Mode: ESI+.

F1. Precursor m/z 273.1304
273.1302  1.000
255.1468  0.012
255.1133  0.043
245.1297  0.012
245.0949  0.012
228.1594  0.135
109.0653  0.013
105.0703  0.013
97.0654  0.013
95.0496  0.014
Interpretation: The ion is C11H22NaO6+. This ion alone may not settle the call. Eluted at 3.5 min.

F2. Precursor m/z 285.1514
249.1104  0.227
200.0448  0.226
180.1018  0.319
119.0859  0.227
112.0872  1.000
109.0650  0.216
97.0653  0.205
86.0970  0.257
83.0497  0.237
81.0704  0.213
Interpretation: By mass alone: 119.0859 C9H11+, 112.0872 C5H10N3+, 109.0650 C7H9O+, 97.0653 C6H9O+, 83.0497 C5H7O+, 81.0704 C6H9+. Eluted at 3.6 min.

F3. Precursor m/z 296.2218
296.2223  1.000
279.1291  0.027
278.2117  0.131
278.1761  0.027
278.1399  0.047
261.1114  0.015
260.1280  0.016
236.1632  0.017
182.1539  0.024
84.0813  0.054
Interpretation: Ion formula probably C17H30NO3+. Confidence 0.79. Eluted at 3.7 min.
Assigned peaks: 84.0813 C5H10N+ | 182.1539 C11H20NO+ loss of C6H10O2 | 278.2117 C17H28NO2+ loss of H2O | 296.2223 precursor

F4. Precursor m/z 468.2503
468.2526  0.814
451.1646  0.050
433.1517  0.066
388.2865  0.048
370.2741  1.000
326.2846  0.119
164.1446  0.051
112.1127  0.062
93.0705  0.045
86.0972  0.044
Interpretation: Candidate ion formulas, none certain: C24H39NO6P+ 0.17. Neutral losses: H3PO4 to 370.2741. By mass alone: 112.1127 C7H14N+. Eluted at 3.9 min.

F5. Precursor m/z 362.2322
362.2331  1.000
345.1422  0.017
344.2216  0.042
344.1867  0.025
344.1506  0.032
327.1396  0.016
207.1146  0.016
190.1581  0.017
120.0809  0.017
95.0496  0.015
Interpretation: The ion is C21H32NO4+. Confidence 0.94. Eluted at 4.1 min.
Assigned peaks: 95.0496 C6H7O+ | 120.0809 C8H10N+ | 362.2331 precursor

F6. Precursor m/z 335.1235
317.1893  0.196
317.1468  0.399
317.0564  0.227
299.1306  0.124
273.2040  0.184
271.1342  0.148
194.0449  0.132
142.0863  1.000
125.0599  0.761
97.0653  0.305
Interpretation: By mass alone: 142.0863 C7H12NO2+, 125.0599 C7H9O2+, 97.0653 C6H9O+. Eluted at 4.1 min.

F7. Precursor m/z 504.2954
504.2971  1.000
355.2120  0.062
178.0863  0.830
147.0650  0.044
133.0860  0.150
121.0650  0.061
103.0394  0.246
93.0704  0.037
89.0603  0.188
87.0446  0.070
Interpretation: Candidate ion formulas, none certain: C28H42NO7+ 0.85. Assuming C28H42NO7+: peaks explained: 355.2120 C19H31O6+, 178.0863 C10H12NO2+, 147.0650 C6H11O4+, 121.0650 C8H9O+, 103.0394 C4H7O3+, 93.0704 C7H9+, 87.0446 C4H7O2+. Eluted at 4.1 min.

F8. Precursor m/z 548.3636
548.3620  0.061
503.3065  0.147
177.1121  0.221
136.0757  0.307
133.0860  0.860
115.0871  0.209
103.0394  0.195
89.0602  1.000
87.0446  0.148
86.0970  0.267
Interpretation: The ion is C24H54NO12+. Likely class: Organooxygen compounds. A better scan would help confirm this. Confidence 0.95. Eluted at 4.3 min.
Assigned peaks: 87.0446 C4H7O2+ | 89.0602 C4H9O2+ | 103.0394 C4H7O3+ | 177.1121 C8H17O4+ | 503.3065 C22H47O12+ loss of C2H7N | 548.3620 precursor

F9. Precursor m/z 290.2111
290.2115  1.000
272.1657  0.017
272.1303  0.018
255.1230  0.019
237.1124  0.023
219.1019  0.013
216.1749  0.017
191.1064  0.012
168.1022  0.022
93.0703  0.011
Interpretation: Ion formula probably C18H28NO2+. Confidence 0.87. Eluted at 4.4 min.
Assigned peaks: 93.0703 C7H9+ loss of C11H19NO2 | 168.1022 C9H14NO2+ loss of C9H14 | 191.1064 C12H15O2+ loss of C6H13N | 216.1749 C15H22N+ loss of C3H6O2 | 290.2115 precursor

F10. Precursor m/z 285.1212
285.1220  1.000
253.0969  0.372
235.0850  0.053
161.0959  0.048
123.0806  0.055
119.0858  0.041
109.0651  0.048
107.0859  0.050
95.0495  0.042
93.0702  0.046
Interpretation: Neutral losses: CH4O to 253.0969. By mass alone: 123.0806 C8H11O+, 119.0858 C9H11+, 109.0651 C7H9O+, 107.0859 C8H11+, 95.0495 C6H7O+, 93.0702 C7H9+. Eluted at 4.6 min.

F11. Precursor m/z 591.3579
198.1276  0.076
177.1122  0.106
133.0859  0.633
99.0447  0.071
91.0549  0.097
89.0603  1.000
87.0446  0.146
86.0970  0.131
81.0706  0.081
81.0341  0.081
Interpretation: By mass alone: 89.0603 C4H9O2+, 87.0446 C4H7O2+, 86.0970 C5H12N+, 81.0341 C5H5O+. Eluted at 4.6 min.

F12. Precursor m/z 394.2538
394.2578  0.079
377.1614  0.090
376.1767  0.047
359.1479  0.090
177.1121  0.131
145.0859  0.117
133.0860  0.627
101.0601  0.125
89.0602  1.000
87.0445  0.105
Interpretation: Candidate ion formulas, none certain: C17H36N3O7+ 0.10. By mass alone: 145.0859 C7H13O3+, 101.0601 C5H9O2+, 89.0602 C4H9O2+, 87.0445 C4H7O2+. Eluted at 4.7 min.

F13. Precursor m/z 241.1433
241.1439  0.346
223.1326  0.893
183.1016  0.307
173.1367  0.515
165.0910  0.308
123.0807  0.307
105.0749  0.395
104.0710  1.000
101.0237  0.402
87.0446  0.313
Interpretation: The ion is C13H21O4+. May be an in-source fragment. Confidence 1.00. Eluted at 4.9 min.
Assigned peaks: 87.0446 C4H7O2+ loss of C9H14O2 | 101.0237 C4H5O3+ loss of C9H16O | 123.0807 C8H11O+ loss of C5H10O3 | 165.0910 C10H13O2+ loss of C3H8O2 | 183.1016 C10H15O3+ loss of C3H6O | 223.1326 C13H19O3+ loss of H2O | 241.1439 precursor

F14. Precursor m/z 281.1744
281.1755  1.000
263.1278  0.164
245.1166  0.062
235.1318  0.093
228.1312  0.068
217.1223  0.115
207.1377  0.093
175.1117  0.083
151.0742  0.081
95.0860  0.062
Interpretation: Ion formula probably C16H25O4+. This spectrum alone may not be enough to confirm it. Confidence 0.66. Eluted at 5.0 min.
Assigned peaks: 95.0860 C7H11+ loss of C9H14O4 | 175.1117 C12H15O+ loss of C4H10O3 | 207.1377 C13H19O2+ loss of C3H6O2 | 217.1223 C14H17O2+ loss of C2H8O2 | 281.1755 precursor

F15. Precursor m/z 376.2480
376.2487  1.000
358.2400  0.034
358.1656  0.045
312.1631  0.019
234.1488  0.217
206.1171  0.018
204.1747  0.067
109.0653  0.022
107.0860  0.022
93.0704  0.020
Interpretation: Tentatively Neotuberostemonine, CCC1C2CCCCN3C(C4CC(C)C(=O)O4)CC(C4C(C)C(=O)OC14)C23 or a related isomer (C22H33NO4, [M+H]+). Confidence 0.52. Eluted at 5.1 min.
Assigned peaks: 93.0704 C7H9+ | 107.0860 C8H11+ | 109.0653 C7H9O+ | 204.1747 C14H22N+ loss of C8H12O4 | 206.1171 C12H16NO2+ loss of C10H18O2 | 234.1488 C14H20NO2+ loss of C8H14O2 | 376.2487 precursor

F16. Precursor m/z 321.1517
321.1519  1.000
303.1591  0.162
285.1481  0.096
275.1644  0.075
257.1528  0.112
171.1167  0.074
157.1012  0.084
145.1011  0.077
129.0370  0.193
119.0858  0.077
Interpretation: By mass alone: 171.1167 C13H15+, 157.1012 C12H13+, 145.1011 C11H13+, 119.0858 C9H11+. Eluted at 5.4 min.

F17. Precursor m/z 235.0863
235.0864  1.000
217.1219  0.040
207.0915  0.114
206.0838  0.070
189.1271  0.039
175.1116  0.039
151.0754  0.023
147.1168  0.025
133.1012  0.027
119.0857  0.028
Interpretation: Ion formula probably C15H11N2O+. This spectrum alone may not be enough to confirm it. Eluted at 5.6 min.

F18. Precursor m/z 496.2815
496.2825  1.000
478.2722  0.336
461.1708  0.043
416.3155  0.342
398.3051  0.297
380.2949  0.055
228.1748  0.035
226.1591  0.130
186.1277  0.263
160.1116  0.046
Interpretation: Neutral losses: H2O to 478.2722, HPO3 to 416.3155, H3PO4 to 398.3051. Eluted at 5.6 min.

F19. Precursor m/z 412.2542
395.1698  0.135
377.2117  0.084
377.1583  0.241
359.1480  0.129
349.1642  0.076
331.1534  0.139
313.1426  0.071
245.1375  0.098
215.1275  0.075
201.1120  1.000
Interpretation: C18H38NO9+; most likely C18H34O9 as [M+NH4]+. No structure assigned. Confidence 0.88. Eluted at 5.7 min.
Possible structures for C18H34O9 [M+NH4]+ (probability): 0.13 O=C(O)CCCCCCC(=O)OCCOCCOCCOCCOCCO (in silico) | 0.87 not listed
Assigned peaks: 201.1120 C10H17O4+ | 215.1275 C11H19O4+ loss of C7H19NO5

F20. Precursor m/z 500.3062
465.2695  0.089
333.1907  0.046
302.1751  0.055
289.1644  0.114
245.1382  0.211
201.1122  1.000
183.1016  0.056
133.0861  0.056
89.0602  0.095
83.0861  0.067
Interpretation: C22H46NO11+; most likely C22H42O11 as [M+NH4]+. No structure assigned. Confidence 0.87. Eluted at 6.0 min.
Assigned peaks: 83.0861 C6H11+ | 89.0602 C4H9O2+ | 183.1016 C10H15O3+ | 201.1122 C10H17O4+ | 245.1382 C12H21O5+ | 465.2695 C22H41O10+ loss of H2O + NH3

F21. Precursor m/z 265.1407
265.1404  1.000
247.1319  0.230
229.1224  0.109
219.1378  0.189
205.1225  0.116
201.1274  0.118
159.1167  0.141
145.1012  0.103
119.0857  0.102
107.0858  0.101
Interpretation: Ion formula probably C13H22NaO4+. This spectrum alone may not be enough to confirm it. Confidence 0.65. Eluted at 6.6 min.
Assigned peaks: 107.0858 C8H11+ loss of C5H11NaO4 | 119.0857 C9H11+ loss of C4H11NaO4 | 145.1012 C11H13+ loss of C2H9NaO4 | 159.1167 C12H15+ loss of CH7NaO4 | 205.1225 C13H17O2+ loss of H5NaO2 | 247.1319 C13H20NaO3+ loss of H2O | 265.1404 precursor

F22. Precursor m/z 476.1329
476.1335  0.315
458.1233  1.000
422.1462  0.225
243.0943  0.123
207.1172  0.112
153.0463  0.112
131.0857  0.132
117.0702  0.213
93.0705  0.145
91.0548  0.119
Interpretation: Neutral losses: H2O to 458.1233. By mass alone: 131.0857 C10H11+, 117.0702 C9H9+, 93.0705 C7H9+, 91.0548 C7H7+. Eluted at 6.9 min.

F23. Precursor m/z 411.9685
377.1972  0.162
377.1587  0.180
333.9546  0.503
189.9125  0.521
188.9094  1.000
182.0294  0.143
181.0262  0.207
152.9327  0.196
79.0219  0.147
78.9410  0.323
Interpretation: Not annotated. Eluted at 6.9 min.

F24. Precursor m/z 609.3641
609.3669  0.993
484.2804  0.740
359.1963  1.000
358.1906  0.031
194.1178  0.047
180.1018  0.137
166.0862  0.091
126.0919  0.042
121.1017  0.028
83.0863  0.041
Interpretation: C34H49N4O6+; most likely C34H48N4O6 as [M+H]+. No structure assigned. Confidence 0.71. Eluted at 7.1 min.
Possible structures for C34H48N4O6 [M+H]+ (probability): 0.16 CCC1C(=O)NC(C(C)C2=NC(=Cc3[nH]c(CC4NC(=O)C(C)C4CC)c(C)c3CCC(=O)O)C(CCC(=O)O)=C2C)C1C | 0.04 CCC1=C(C)C(Cc2[nH]c(CC3N=C(CC4NC(=O)C(C)C4CC)C(C)=C3CCC(=O)O)c(CCC(=O)OC)c2C)NC1=O (in silico) | 0.80 not listed
Assigned peaks: 83.0863 C6H11+ | 126.0919 C7H12NO+ | 166.0862 C9H12NO2+ | 180.1018 C10H14NO2+ | 194.1178 C11H16NO2+ | 359.1963 C20H27N2O4+ | 484.2804 C27H38N3O5+ loss of C7H11NO | 609.3669 precursor

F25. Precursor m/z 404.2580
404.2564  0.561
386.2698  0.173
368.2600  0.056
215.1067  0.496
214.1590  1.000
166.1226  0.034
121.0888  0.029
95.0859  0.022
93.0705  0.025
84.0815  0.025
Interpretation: Candidate ion formulas, none certain: C27H34NO2+ 0.88. The first would be C27H33NO2 as [M+H]+. Assuming C27H34NO2+: fragments: 215.1067 C14H15O2+, 214.1590 C15H20N+. Eluted at 7.6 min.

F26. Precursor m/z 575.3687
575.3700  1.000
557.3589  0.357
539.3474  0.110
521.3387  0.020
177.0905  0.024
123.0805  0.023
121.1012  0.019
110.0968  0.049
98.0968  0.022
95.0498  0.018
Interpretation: C32H51N2O7+; most likely C32H50N2O7 as [M+H]+. No structure assigned. Confidence 0.72. Eluted at 8.4 min.
Assigned peaks: 95.0498 C6H7O+ | 98.0968 C6H12N+ | 110.0968 C7H12N+ | 123.0805 C8H11O+ | 177.0905 C11H13O2+ | 521.3387 C32H45N2O4+ loss of 3 H2O | 557.3589 C32H49N2O6+ loss of H2O | 575.3700 precursor

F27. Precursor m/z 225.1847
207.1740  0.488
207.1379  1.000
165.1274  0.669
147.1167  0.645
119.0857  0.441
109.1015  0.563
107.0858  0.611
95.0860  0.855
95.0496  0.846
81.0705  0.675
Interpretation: Neutral losses: H2O to 207.1740. By mass alone: 165.1274 C11H17O+, 109.1015 C8H13+, 107.0858 C8H11+, 95.0860 C7H11+, 95.0496 C6H7O+, 81.0705 C6H9+. Eluted at 8.5 min.

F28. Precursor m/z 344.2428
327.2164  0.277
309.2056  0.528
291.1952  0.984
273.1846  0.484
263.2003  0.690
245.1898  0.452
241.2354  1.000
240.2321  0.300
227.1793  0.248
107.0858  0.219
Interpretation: The ion is C18H34NO5+. Confidence 0.99. Eluted at 8.7 min.
Assigned peaks: 107.0858 C8H11+ | 227.1793 C17H23+ loss of CH11NO5 | 240.2321 C15H30NO+ loss of C3H4O4 | 245.1898 C17H25O+ loss of CH9NO4 | 263.2003 C17H27O2+ loss of CH7NO3 | 273.1846 C18H25O2+ loss of H9NO3 | 291.1952 C18H27O3+ loss of 2 H2O + NH3 | 327.2164 C18H31O5+ loss of NH3

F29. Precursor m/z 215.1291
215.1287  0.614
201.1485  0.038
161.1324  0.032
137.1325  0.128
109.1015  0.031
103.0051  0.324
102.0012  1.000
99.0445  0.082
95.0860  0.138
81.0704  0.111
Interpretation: Likely Octhilinone, CCCCCCCCn1sccc1=O (C11H19NOS, [M+H]+). The selected precursor is its M+1 isotope peak. Confidence 0.88. Eluted at 9.4 min.

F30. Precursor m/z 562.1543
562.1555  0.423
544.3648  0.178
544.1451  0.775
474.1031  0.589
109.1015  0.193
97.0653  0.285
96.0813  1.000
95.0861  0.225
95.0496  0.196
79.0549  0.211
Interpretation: Candidate ion formulas, none certain: C26H28NO13+ 0.85. Assuming C26H28NO13+: assigned ions: 544.1451 C26H26NO12+, 474.1031 C22H20NO11+, 109.1015 C8H13+, 97.0653 C6H9O+, 96.0813 C6H10N+, 95.0861 C7H11+, 95.0496 C6H7O+, 79.0549 C6H7+. Neutral losses: H2O to 544.1451. Eluted at 9.4 min.

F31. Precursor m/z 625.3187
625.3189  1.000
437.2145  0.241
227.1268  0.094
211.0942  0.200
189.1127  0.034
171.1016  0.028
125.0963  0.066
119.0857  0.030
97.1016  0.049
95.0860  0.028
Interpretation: Ion formula probably C30H50NaO12+. Eluted at 9.6 min.
Assigned peaks: 95.0860 C7H11+ | 97.1016 C7H13+ | 119.0857 C9H11+ | 125.0963 C8H13O+ | 171.1016 C9H15O3+ | 189.1127 C9H17O4+ | 211.0942 C9H16NaO4+ | 227.1268 C10H20NaO4+ | 437.2145 C21H34NaO8+ loss of C9H16O4 | 625.3189 precursor

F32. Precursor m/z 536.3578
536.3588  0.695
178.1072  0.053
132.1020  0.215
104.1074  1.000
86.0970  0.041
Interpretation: Ion formula probably C30H50NO7+. This spectrum alone may not be enough to confirm it. Confidence 0.75. Eluted at 9.9 min.
Assigned peaks: 86.0970 C5H12N+ | 104.1074 C5H14NO+ | 132.1020 C6H14NO2+ | 178.1072 C7H16NO4+ | 536.3588 precursor

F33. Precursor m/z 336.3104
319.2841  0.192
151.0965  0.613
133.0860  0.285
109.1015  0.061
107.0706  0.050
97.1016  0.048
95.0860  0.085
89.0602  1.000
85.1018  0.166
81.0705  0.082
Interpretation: [M+NH4]+ of C18H38O4; probably Triethylene Glycol Monododecyl Ether, CCCCCCCCCCCCOCCOCCOCCO or a near isomer. Likely class: Organooxygen compounds. Confidence 0.70. Eluted at 10.4 min.
Possible structures for C18H38O4 [M+NH4]+ (probability): 0.70 Triethylene Glycol Monododecyl Ether, CCCCCCCCCCCCOCCOCCOCCO | 0.06 2-[2-[2-(10-methylundecoxy)ethoxy]ethoxy]ethanol, CC(C)CCCCCCCCCOCCOCCOCCO | 0.05 2-[2-[2-(3-methylundecoxy)ethoxy]ethoxy]ethanol, CCCCCCCCC(C)CCOCCOCCOCCO | 0.04 2-[2-[2-(9-methylundecoxy)ethoxy]ethoxy]ethanol, CCC(C)CCCCCCCCOCCOCCOCCO | 0.03 2-[2-[2-(5-methylundecoxy)ethoxy]ethoxy]ethanol, CCCCCCC(C)CCCCOCCOCCOCCO | 0.12 not listed
Assigned peaks: 81.0705 C6H9+ | 85.1018 C6H13+ | 95.0860 C7H11+ | 97.1016 C7H13+ | 107.0706 C4H11O3+ | 109.1015 C8H13+ | 151.0965 C6H15O4+ loss of C12H27N | 319.2841 C18H39O4+ loss of NH3

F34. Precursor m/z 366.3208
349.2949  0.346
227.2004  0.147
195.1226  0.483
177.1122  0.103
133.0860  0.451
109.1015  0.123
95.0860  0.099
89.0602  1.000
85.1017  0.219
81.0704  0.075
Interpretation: Tentatively 2-[2-[2-(2-undecoxyethoxy)ethoxy]ethoxy]ethanol, CCCCCCCCCCCOCCOCCOCCOCCO or a related isomer (C19H40O5, [M+NH4]+). Likely class: Organooxygen compounds. Confidence 0.51. Eluted at 10.7 min.
Possible structures for C19H40O5 [M+NH4]+ (probability): 0.27 2-[2-[2-(2-undecoxyethoxy)ethoxy]ethoxy]ethanol, CCCCCCCCCCCOCCOCCOCCOCCO | 0.73 not listed
Assigned peaks: 81.0704 C6H9+ | 85.1017 C6H13+ | 95.0860 C7H11+ | 109.1015 C8H13+ | 195.1226 C8H19O5+ loss of C11H25N | 349.2949 C19H41O5+ loss of NH3

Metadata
Source given for the study: environmental samples
MS platform: Q Exactive
Run details: setting: coastal seawater pier; treatment: xenobiotic mix spike; material: seawater extracted on PPL resin; storage ph: 7; time: 20 h; dose: 10 ng
Project: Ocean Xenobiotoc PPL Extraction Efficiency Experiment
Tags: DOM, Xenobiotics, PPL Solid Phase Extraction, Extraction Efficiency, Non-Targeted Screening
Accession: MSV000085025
